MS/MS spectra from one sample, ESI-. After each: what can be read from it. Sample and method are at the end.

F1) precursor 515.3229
strong (>30%): 255.2332 [C16H31O2-]
weak (<5%): 59.0139 [C2H3O2-] 113.0243 [C5H5O3-]
Tentative composition C27H47O9-. CE 27.5.

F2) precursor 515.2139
strong (>30%): 87.0087 [C3H3O3-] 357.1562 [C17H25O8-] 59.0138 [C2H3O2-]
medium (5-30%): 89.0245 [C3H5O3-] 71.0138 [C3H3O2-] 96.9600 101.0242 [C4H5O3-] 161.0458 [C6H9O5-] 113.0245 [C5H5O3-] 515.2095 [precursor] 85.0295 [C4H5O2-] 179.0562 [C6H11O6-]
Tentative composition C24H35O12-. CE 27.5.

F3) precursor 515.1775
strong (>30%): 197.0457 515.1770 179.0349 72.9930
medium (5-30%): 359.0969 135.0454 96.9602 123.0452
By mass alone: 123.0452 C7H7O2-, 72.9930 C2HO3-. CE 27.5.

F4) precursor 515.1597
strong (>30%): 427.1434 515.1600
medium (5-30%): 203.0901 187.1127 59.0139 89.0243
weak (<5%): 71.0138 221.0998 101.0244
Formula candidates: C23H31O11S- (score 0.35, explains 95%). By mass alone: 89.0243 C3H5O3-, 59.0139 C2H3O2-. CE 27.5.

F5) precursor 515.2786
strong (>30%): 277.2174 [C18H29O2-] 515.2789 [precursor] 152.9958 [C3H6O5P-]
medium (5-30%): 78.9591 [O3P-] 433.2351 [C21H38O7P- (C5H6O lost)] 163.0166 [C5H8O4P-] 59.0138 [C2H3O2-]
A weak lead: PA 23:3, C26H45O8P, [M-H]-. CE 27.5.

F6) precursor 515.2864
strong (>30%): 293.2126 [C18H29O3-] 59.0139 [C2H3O2-] 317.2122 [C20H29O3-]
medium (5-30%): 275.2024 [C18H27O2-] 171.1030 [C9H15O3-] 121.1025 [C9H13-]
Likely formula C24H40O8 ([M+CH3COO]-, ion C26H43O10-). Likely class: Fatty Acyls. CE 27.5.

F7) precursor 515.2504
strong (>30%): 515.2485 [precursor] 417.2135 [C20H33O9- (C5H6O2 lost)] 59.0138 [C2H3O2-]
medium (5-30%): 71.0138 [C3H3O2-] 101.0244 [C4H5O3-] 89.0244 [C3H5O3-] 113.0243 [C5H5O3-] 115.0403 [C5H7O3-] 85.0296 [C4H5O2-] 175.1489 [C13H19-] 73.0293 [C3H5O2-] 119.0344 [C4H7O4-] 399.2007 72.9930 [C2HO3-] 387.2019 [C19H31O8-]
weak (<5%): 111.0088 [C5H3O3-] 83.0137 [C4H3O2-] 97.0294 [C5H5O2-]
Likely formula C25H40O11 ([M-H]-, ion C25H39O11-). CE 27.5.

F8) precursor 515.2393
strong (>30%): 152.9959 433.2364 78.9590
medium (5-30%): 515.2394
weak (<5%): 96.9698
Formula candidates: C25H40O9P- (score 0.27, explains 100%). CE 27.5.

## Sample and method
Species named by the depositors: Coptis chinensis
Instrument: Q Exactive
Title: Reference metabolome of Coptis chinensis, several tissues, redundant spectra removed
